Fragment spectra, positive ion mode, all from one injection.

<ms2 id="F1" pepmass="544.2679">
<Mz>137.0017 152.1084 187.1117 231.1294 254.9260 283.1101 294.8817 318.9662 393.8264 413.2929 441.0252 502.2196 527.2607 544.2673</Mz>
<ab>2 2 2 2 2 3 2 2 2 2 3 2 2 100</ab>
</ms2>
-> Ion formula probably C31H39NNaO6+. Retention time: 4.8 min.

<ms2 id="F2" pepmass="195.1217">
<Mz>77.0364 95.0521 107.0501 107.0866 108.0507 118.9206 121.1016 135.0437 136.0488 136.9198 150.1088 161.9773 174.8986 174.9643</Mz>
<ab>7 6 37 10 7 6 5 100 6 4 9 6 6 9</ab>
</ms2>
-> Composition C11H16NO2+; not identified further. The selected precursor is its M+1 isotope peak. Confidence 0.93. Retention time: 5.4 min.

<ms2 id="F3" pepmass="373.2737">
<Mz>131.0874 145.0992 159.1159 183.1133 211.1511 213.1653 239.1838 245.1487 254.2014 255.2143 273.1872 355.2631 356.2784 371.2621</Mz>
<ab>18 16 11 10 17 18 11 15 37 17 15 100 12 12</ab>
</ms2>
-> Composition C24H37O3+; not identified further. Retention time: 4.8 min.

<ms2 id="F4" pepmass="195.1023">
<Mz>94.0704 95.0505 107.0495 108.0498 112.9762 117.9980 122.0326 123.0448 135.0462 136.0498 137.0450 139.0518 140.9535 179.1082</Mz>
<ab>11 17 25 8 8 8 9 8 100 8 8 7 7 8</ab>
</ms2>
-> Composition C11H15O3+; not identified further. This scan alone may not settle the call. Much of the strong signal is not assigned to this ion. Retention time: 5.5 min.

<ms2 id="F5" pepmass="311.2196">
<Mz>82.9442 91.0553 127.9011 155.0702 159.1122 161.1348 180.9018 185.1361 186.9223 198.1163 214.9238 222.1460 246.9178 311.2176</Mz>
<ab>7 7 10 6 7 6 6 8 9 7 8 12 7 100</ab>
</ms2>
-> Ion formula probably C16H32NaO4+. Another ion of the same compound would help confirm this. Retention time: 5.2 min.

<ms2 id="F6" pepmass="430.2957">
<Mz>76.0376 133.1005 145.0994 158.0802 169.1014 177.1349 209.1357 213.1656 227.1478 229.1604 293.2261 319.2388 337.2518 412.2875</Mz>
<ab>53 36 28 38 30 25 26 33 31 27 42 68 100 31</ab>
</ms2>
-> Composition C26H40NO4+; not identified further. Retention time: 4.2 min.

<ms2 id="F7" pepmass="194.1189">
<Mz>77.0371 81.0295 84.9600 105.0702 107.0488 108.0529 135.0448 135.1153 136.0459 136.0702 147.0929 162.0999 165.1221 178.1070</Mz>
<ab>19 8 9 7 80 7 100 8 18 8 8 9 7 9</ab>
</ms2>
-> Ion formula probably C11H16NO2+. This scan alone may not settle the call. Confidence 0.86. Retention time: 6.1 min.
Possible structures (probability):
  (4-carboxyphenyl)methyl-trimethylazanium, C[N+](C)(C)Cc1ccc(C(=O)O)cc1 as [M]+ (11%)
  2-phenyl-2-(trimethylazaniumyl)acetate, C[N+](C)(C)C(C(=O)[O-])c1ccccc1 as [M+H]+ (3%)
  C[N+](C)(C)CC(=O)c1ccc(O)cc1 as [M]+ (in silico) (3%)
  none of these (83%)
Fragment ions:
  105.0702: C8H9+ loss of C3H7NO2
  107.0488: C7H7O+ loss of C4H9NO
  135.0448: C8H7O2+ loss of C3H9N

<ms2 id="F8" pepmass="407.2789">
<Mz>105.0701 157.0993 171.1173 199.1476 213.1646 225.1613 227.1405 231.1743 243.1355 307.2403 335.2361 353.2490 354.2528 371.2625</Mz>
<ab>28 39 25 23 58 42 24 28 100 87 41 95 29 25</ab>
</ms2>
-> Likely 3-alpha-7-beta-12-keto, CC(CCC(=O)O)C1CCC2C3C(O)CC4CC(O)CCC4(C)C3CC(=O)C12C (C24H38O5, [M+H]+). Retention time: 4.4 min.

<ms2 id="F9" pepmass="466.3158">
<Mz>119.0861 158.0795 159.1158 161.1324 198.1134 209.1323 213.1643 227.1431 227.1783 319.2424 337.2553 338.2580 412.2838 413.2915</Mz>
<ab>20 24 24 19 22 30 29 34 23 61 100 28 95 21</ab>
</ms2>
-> Likely glycocholic acid, CC(CCC(=O)NCC(=O)O)C1CCC2C3C(O)CC4CC(O)CCC4(C)C3CC(O)C12C (C26H43NO6, [M+H]+). Likely class: Steroids and steroid derivatives. Confidence 0.86. Retention time: 4.2 min.
Possible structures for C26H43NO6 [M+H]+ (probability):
  glycocholic acid, CC(CCC(=O)NCC(=O)O)C1CCC2C3C(O)CC4CC(O)CCC4(C)C3CC(O)C12C (86%)
  none of these (14%)
Fragment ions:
  119.0861: C9H11+
  159.1158: C12H15+
  161.1324: C12H17+
  209.1323: C16H17+
  213.1643: C16H21+
  227.1431: C16H19O+
  227.1783: C17H23+
  319.2424: C24H31+ loss of C2H13NO6
  412.2838: C26H38NO3+ loss of 3 H2O

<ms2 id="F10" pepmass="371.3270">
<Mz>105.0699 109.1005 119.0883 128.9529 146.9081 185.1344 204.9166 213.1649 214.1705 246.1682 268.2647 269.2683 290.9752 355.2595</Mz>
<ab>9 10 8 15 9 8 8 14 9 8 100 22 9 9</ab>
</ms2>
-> Ion formula probably C21H43N2O3+. This scan alone may not settle the call. Retention time: 5.3 min.

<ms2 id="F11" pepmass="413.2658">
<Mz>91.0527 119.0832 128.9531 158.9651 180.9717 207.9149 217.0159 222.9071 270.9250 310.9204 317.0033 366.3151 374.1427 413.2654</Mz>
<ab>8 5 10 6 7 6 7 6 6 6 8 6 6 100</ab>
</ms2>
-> Ion formula probably C24H38NaO4+. This scan alone may not settle the call. Retention time: 5.7 min.

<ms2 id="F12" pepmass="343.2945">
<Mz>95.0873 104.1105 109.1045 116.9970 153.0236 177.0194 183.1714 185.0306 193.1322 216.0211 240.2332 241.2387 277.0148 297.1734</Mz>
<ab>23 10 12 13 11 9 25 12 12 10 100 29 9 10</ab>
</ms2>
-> Ion formula probably C19H39N2O3+. Retention time: 4.6 min.

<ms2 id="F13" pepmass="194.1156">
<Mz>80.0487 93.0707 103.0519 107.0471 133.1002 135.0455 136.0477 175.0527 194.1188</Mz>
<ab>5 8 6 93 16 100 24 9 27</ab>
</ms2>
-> Fragments with one fitting formula: 133.1002 C10H13+. Retention time: 6.0 min.

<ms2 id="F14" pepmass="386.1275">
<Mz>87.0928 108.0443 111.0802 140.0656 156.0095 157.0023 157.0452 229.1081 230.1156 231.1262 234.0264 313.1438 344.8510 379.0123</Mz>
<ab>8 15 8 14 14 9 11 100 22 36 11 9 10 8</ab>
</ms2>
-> C18H20N5O3S+; most likely C18H19N5O3S as [M+H]+. No structure assigned. Confidence 0.78. Retention time: 5.0 min.
Possible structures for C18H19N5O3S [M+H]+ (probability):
  Nc1ccc(S(=O)(=O)Nc2nc3ccccc3nc2N2CCOCC2)cc1 (20%)
  none of these (80%)
Fragment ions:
  108.0443: C6H6NO+
  111.0802: C7H11O+
  156.0095: C4H4N4OS+•
  229.1081: C12H13N4O+ loss of C6H7NO2S
  230.1156: C12H14N4O+•
  231.1262: C14H17NO2+•

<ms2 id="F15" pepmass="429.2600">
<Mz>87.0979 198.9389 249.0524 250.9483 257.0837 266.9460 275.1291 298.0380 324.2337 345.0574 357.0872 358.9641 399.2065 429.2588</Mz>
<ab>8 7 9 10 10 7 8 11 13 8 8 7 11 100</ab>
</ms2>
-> Ion formula probably C24H38NaO5+. This scan alone may not settle the call. Retention time: 4.4 min.

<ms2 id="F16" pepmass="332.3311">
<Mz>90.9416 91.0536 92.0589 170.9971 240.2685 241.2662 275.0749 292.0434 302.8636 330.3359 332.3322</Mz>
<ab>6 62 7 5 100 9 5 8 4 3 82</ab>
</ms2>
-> [M]+ of C23H42N; probably Benzyl-dimethyl-tetradecylammonium, CCCCCCCCCCCCCC[N+](C)(C)Cc1ccccc1 or a near isomer. Likely class: Benzene and substituted derivatives. This scan alone may not settle the call. Confidence 0.83. Retention time: 6.2 min.
Possible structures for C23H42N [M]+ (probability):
  Benzyl-dimethyl-tetradecylammonium, CCCCCCCCCCCCCC[N+](C)(C)Cc1ccccc1 (35%)
  benzyl-dodecyl-methyl-propylazanium, CCCCCCCCCCCC[N+](C)(CCC)Cc1ccccc1 (3%)
  none of these (62%)
Fragment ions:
  91.0536: C7H7+
  240.2685: C16H34N+ loss of C7H8
  332.3322: C23H42N+ precursor

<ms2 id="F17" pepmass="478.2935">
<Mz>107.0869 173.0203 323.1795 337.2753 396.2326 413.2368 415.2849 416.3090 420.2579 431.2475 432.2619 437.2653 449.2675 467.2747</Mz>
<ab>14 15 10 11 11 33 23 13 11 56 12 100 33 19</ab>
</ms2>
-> Ion formula probably C23H45NO7P+. Confidence 0.59. Retention time: 6.0 min.
Fragment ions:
  173.0203: C3H10O6P+
  437.2653: C21H42O7P+ loss of C2H3N
  449.2675: C22H42O7P+ loss of CH3N

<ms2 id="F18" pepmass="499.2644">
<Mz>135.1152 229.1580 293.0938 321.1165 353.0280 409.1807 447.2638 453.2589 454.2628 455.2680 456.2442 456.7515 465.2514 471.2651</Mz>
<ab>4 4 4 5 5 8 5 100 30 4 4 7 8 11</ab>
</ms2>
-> Ion formula probably C27H40NaO7+. This scan alone may not settle the call. Confidence 0.81. Retention time: 4.9 min.
Fragment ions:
  229.1580: C16H21O+
  453.2589: C26H38NaO5+ loss of CH2O2

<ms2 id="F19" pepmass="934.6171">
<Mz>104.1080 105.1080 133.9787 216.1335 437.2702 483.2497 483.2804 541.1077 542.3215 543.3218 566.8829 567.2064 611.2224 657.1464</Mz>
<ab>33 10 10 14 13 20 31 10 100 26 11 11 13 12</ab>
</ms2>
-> Ion formula probably C50H90NNaO11P+. Another ion of the same compound would help confirm this. Confidence 0.72. Retention time: 6.0 min.
Fragment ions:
  543.3218: C30H49NaO5P+

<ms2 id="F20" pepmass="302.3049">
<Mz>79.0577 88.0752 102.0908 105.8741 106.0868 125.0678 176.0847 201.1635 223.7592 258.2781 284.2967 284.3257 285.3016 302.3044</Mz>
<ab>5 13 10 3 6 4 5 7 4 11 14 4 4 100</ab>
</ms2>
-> Composition C18H40NO2+; not identified further. Retention time: 5.1 min.

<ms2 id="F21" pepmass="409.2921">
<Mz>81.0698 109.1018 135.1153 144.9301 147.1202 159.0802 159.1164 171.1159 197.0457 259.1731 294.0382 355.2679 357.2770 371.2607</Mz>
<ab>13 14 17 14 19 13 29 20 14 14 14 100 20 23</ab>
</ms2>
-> Ion formula probably C24H41O5+. This scan alone may not settle the call. Much of the strong signal is not assigned to this ion. Retention time: 4.7 min.

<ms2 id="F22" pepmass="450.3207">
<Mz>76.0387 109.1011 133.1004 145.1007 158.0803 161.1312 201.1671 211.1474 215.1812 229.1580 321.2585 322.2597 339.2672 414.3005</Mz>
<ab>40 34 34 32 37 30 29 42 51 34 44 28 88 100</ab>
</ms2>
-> Likely Glycoursodeoxycholic acid, CC(CCC(=O)NCC(=O)O)C1CCC2C3C(O)CC4CC(O)CCC4(C)C3CCC12C (C26H43NO5, [M+H]+). Likely class: Steroids and steroid derivatives. Confidence 0.80. Retention time: 5.1 min.
Possible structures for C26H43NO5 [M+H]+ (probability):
  Glycoursodeoxycholic acid, CC(CCC(=O)NCC(=O)O)C1CCC2C3C(O)CC4CC(O)CCC4(C)C3CCC12C (80%)
  glycodeoxycholic acid, CC(CCC(=O)NCC(=O)O)C1CCC2C3CCC4CC(O)CCC4(C)C3CC(O)C12C (3%)
  none of these (17%)
Fragment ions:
  76.0387: C2H6NO2+
  109.1011: C8H13+
  133.1004: C10H13+
  145.1007: C11H13+
  158.0803: C7H12NO3+ (*C(C)CCC(=O)NCC(=O)O)
  161.1312: C12H17+
  211.1474: C16H19+
  229.1580: C16H21O+
  321.2585: C24H33+ loss of C2H11NO5
  322.2597: C16H36NO5+ loss of C10H8
  339.2672: C24H35O+ loss of C2H9NO4
  414.3005: C26H40NO3+ loss of 2 H2O

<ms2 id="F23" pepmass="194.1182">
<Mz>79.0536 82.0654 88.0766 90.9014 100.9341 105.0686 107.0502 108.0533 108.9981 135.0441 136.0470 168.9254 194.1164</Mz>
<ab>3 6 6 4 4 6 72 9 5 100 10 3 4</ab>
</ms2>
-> Composition C11H16NO2+; not identified further. This scan alone may not settle the call. Confidence 0.98. Retention time: 5.4 min.
Possible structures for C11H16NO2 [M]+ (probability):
  (4-carboxyphenyl)methyl-trimethylazanium, C[N+](C)(C)Cc1ccc(C(=O)O)cc1 (24%)
  none of these (76%)
Fragment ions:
  82.0654: C5H8N+ loss of C6H8O2
  135.0441: C8H7O2+ loss of C3H9N
  194.1164: C11H16NO2+ precursor

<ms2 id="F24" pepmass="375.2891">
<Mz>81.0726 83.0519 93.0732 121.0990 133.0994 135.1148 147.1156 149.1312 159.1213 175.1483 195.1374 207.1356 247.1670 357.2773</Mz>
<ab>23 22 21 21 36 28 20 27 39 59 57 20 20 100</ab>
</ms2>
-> Composition C24H39O3+; not identified further. Much of the strong signal is not assigned to this ion. Retention time: 5.8 min.

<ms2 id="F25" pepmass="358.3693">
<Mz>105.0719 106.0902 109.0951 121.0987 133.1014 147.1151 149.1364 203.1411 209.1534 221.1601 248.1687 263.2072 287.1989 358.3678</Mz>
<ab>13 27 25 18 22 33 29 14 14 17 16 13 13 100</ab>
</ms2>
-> Ion formula probably C22H48NO2+. This scan alone may not settle the call. Much of the strong signal is not assigned to this ion. Retention time: 6.3 min.

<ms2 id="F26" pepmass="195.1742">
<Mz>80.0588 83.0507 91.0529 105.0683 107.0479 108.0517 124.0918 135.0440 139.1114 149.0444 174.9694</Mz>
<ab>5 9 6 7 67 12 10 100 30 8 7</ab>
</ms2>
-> Composition C13H23O+; not identified further. This scan alone may not settle the call. Much of the strong signal is not assigned to this ion. Retention time: 6.2 min.

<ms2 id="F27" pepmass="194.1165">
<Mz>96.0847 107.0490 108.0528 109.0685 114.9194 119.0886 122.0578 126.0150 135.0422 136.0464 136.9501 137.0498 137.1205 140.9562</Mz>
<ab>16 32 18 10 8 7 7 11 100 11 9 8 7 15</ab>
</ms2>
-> Composition C11H16NO2+; not identified further. This scan alone may not settle the call. Much of the strong signal is not assigned to this ion. Retention time: 4.4 min.

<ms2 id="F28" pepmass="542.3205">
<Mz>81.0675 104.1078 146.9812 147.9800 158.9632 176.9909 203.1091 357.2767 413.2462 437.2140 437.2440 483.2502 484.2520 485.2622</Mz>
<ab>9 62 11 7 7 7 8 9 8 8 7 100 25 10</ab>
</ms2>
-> A weak lead: LPC 18:2, C26H50NO7P, [M+Na]+. Confidence 0.59. Retention time: 6.0 min.
Fragment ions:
  104.1078: C5H14NO+
  146.9812: C2H5NaO4P+
  147.9800: C3H3NO4P+
  413.2462: C22H38O5P+ loss of C4H12NNaO2
  483.2502: C23H41NaO7P+ loss of C3H9N
  485.2622: C23H43NaO7P+ loss of C3H7N

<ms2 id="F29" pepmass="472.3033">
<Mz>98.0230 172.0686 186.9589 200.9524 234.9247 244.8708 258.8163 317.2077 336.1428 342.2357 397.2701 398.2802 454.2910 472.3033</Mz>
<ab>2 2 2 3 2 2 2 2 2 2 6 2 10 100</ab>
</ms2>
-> [M+Na]+ of C26H43NO5; a weak lead is glycodeoxycholic acid, CC(CCC(=O)NCC(=O)O)C1CCC2C3CCC4CC(O)CCC4(C)C3CC(O)C12C or something close to it. Retention time: 5.1 min.

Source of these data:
Source: Cutibacterium acnes
MS platform: maXis
Sample metadata: extract: methanol; time: 72 h anaerobic incubation; method: polar C18 reverse phase, positive ESI, maXis Q-ToF; medium: fecal culture medium with bile salts; strain: Propionibacterium acnes HL059PA2; material: bacterial culture
Project: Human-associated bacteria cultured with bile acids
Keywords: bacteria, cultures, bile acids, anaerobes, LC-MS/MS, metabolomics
